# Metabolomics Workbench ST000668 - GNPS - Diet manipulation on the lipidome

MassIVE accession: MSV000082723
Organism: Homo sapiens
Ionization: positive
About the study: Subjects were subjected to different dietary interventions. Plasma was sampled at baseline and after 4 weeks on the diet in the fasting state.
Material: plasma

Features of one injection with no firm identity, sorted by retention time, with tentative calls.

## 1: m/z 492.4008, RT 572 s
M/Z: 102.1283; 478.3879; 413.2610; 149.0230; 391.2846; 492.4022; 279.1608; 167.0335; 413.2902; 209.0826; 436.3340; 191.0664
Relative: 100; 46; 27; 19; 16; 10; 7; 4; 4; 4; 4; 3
ann: C6H16N+; C29H52NO4+ (loss of CH2); -; C8H5O3+; C24H39O4+; precursor; -; C8H7O4+; -; -; -; -
What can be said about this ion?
Best ion formula, uncertain: C30H54NO4+. (p = 0.50)

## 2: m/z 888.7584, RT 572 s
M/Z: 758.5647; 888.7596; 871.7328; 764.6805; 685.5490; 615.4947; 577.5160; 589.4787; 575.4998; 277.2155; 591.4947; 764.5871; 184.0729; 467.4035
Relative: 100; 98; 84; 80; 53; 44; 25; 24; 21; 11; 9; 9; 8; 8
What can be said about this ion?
Best ion formula, uncertain: C55H102NO7+. This scan alone may not settle the call.

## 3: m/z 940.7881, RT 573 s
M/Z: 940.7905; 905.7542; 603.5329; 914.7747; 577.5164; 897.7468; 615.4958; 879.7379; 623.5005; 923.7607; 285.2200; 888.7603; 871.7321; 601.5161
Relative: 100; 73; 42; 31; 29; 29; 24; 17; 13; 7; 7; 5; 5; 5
ann: precursor; C59H101O6+ (loss of H2O + NH3); C39H71O4+; -; C37H69O4+; -; C39H67O5+; -; C41H67O4+; -; C20H29O+; C55H102NO7+ (loss of C4H4); -; C39H69O4+
Best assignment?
Best ion formula, uncertain: C59H106NO7+.

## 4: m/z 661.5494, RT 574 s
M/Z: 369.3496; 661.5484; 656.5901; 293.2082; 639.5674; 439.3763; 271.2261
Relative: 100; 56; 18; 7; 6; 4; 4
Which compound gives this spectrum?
Ranked ion formulas (unconfirmed): C40H73N2O5+ 0.25.

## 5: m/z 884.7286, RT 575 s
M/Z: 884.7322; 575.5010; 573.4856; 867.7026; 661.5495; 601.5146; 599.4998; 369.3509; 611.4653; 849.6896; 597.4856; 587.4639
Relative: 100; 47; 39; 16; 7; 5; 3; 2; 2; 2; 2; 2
ann: precursor; C37H67O4+; C37H65O4+; C55H95O7+ (loss of NH3); -; -; C39H67O4+; C27H45+; -; -; -; -
Annotation?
Best ion formula, uncertain: C55H98NO7+.

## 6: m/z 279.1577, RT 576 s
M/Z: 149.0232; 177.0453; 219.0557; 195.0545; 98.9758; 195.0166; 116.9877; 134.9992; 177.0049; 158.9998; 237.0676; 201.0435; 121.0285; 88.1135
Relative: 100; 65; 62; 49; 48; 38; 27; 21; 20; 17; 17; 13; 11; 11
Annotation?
Ion C16H23O4+, likely [M+H]+ of C16H22O4; structure open. Much of the strong signal is not assigned to this ion.

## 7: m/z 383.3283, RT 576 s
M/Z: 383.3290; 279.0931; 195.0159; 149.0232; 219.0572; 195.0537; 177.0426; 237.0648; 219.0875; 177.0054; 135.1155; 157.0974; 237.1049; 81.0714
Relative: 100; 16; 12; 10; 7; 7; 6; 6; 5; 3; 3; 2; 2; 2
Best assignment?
Best ion formula, uncertain: C27H43O+. Possibly formed in the source.

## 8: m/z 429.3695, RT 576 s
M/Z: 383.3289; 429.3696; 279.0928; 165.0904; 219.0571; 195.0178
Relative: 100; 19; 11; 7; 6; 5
ann: C27H43O+ (loss of C2H6O); precursor; -; C10H13O2+; -; -
Annotation?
Best ion formula, uncertain: C29H49O2+. This scan alone may not settle the call. (p = 0.67)

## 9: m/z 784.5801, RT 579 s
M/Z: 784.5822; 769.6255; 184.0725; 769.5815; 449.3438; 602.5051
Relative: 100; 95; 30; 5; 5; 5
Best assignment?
Best ion formula, uncertain: C44H83NO8P+. This scan alone may not settle the call.

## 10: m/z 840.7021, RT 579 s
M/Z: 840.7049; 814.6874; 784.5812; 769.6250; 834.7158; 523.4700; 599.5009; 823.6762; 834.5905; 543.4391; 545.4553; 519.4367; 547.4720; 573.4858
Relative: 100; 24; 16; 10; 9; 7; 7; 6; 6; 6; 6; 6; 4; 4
ann: precursor; C51H92NO6+ (loss of C2H2); -; C48H83NO6+•; -; C33H63O4+; C39H67O4+; C53H91O6+ (loss of NH3); -; C35H59O4+; C35H61O4+; -; C35H63O4+; C37H65O4+
Best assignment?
Best ion formula, uncertain: C53H94NO6+. (p = 0.88)

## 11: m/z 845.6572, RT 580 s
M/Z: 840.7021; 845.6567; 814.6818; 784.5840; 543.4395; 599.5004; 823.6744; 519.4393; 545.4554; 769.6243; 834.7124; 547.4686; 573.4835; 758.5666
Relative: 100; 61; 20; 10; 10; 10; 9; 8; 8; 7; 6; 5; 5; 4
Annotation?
Best ion formula, uncertain: C53H90NaO6+. Much of the strong signal is not assigned to this ion.

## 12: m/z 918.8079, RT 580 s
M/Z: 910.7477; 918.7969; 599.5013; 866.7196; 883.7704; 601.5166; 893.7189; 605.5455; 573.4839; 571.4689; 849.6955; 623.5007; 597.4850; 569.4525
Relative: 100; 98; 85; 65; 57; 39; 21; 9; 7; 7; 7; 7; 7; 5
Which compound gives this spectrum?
Best ion formula, uncertain: C57H108NO7+. Much of the strong signal is not assigned to this ion.

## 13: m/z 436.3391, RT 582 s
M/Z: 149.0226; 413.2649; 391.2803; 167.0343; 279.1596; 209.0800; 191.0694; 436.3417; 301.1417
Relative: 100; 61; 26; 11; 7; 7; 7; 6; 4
ann: C8H5O3+; -; -; C8H7O4+; C16H23O4+; C11H13O4+; C11H11O3+; precursor; -
Best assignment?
Ion C26H46NO4+, likely [M+NH4]+ of C26H42O4; structure open. Likely class: Benzene and substituted derivatives. This scan alone may not settle the call. (p = 0.83)

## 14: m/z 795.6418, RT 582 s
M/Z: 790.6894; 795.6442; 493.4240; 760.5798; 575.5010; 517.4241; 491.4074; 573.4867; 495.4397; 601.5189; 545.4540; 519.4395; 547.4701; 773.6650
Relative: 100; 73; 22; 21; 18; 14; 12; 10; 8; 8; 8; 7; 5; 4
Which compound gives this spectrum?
Best ion formula, uncertain: C49H88NaO6+.

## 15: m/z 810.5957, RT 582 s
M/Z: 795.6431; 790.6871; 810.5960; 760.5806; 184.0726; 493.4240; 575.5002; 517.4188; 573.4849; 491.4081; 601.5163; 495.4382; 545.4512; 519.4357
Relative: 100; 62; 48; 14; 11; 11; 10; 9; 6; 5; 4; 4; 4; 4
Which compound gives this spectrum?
Best ion formula, uncertain: C46H85NO8P+. This scan alone may not settle the call. Much of the strong signal is not assigned to this ion.

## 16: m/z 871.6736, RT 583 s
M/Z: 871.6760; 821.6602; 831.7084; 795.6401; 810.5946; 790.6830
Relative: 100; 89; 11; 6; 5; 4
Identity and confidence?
Best ion formula, uncertain: C55H92NaO6+.

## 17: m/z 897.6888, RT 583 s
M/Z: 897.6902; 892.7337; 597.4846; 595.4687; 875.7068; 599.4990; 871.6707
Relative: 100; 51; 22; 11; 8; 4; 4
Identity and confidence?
Ion formula C57H94NaO6+; adduct and structure open.

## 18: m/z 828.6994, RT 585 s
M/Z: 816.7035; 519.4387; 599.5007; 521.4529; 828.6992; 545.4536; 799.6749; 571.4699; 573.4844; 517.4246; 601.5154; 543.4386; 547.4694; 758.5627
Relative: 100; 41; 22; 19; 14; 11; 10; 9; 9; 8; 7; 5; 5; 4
ann: -; C33H59O4+; C39H67O4+; -; precursor; C35H61O4+; -; C37H63O4+; C37H65O4+; C33H57O4+; C39H69O4+; C35H59O4+; C35H63O4+; -
What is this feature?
Best ion formula, uncertain: C52H94NO6+. Likely class: Glycerolipids. (p = 0.80)

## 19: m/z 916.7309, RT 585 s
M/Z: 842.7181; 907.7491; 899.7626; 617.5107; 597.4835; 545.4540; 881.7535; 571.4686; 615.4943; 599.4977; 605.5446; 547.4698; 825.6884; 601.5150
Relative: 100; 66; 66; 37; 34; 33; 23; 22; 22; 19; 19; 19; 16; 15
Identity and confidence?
Ion formula C59H98NO6+; adduct and structure open.

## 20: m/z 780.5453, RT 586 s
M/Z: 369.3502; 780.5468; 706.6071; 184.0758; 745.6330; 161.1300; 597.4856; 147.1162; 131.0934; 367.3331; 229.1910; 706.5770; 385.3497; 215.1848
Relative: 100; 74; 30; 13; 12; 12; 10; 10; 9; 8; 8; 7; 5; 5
ann: -; precursor; -; C12H10NO+; -; -; -; C11H15+; -; -; -; -; -; -
Identity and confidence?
Tentatively the lipid PC 34:2 (C42H80NO8P, [M+Na]+). Another ion of the same compound would help confirm this. (p = 0.59)

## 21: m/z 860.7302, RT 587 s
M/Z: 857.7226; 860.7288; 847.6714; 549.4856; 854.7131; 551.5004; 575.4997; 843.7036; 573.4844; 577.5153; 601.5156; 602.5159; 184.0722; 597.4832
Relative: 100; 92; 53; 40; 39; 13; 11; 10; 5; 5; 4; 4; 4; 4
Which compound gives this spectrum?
Best ion formula, uncertain: C53H98NO7+. Another ion of the same compound would help confirm this. Much of the strong signal is not assigned to this ion.

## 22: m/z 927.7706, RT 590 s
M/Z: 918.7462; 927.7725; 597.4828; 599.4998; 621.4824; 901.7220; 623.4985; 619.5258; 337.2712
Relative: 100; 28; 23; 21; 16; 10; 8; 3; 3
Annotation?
Best ion formula, uncertain: C57H103N2O7+. Another ion of the same compound would help confirm this. Much of the strong signal is not assigned to this ion.

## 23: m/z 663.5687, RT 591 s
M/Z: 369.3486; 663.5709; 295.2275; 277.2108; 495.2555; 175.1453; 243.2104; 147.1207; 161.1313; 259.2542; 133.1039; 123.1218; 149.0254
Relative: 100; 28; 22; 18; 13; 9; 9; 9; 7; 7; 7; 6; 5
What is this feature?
Ion formula C45H75O3+; adduct and structure open. This scan alone may not settle the call.

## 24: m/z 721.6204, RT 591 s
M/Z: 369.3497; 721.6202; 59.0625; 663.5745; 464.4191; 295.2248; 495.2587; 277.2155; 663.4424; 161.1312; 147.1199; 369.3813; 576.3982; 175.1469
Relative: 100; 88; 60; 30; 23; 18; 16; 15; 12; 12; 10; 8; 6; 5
ann: C27H45+; precursor; -; C45H75O3+ (loss of C2H6N2); -; -; -; C18H29O2+; -; -; -; -; -; -
What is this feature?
Best ion formula, uncertain: C47H81N2O3+. Another ion of the same compound would help confirm this. (p = 0.83)

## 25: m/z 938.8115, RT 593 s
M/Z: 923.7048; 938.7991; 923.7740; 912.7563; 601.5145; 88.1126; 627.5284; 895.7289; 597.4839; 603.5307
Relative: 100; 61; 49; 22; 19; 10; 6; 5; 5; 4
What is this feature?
Best ion formula, uncertain: C60H108NO6+. This scan alone may not settle the call. Much of the strong signal is not assigned to this ion.

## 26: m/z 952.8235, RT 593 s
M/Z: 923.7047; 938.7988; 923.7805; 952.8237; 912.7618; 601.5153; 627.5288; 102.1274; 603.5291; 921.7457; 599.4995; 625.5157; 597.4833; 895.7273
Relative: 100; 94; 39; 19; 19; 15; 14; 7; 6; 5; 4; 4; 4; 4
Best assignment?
Best ion formula, uncertain: C61H110NO6+. Much of the strong signal is not assigned to this ion.

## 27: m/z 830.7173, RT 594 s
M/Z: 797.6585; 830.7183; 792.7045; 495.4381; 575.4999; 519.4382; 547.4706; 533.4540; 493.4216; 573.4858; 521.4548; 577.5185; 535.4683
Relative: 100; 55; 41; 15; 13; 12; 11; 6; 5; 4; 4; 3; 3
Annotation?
Best ion formula, uncertain: C52H96NO6+. This scan alone may not settle the call.

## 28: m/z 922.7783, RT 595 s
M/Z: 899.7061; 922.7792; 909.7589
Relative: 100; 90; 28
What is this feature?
Best ion formula, uncertain: C59H104NO6+. This scan alone may not settle the call. Much of the strong signal is not assigned to this ion.

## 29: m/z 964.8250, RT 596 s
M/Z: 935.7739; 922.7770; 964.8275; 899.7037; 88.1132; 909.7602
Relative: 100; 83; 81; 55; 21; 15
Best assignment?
Best ion formula, uncertain: C62H110NO6+. This scan alone may not settle the call.
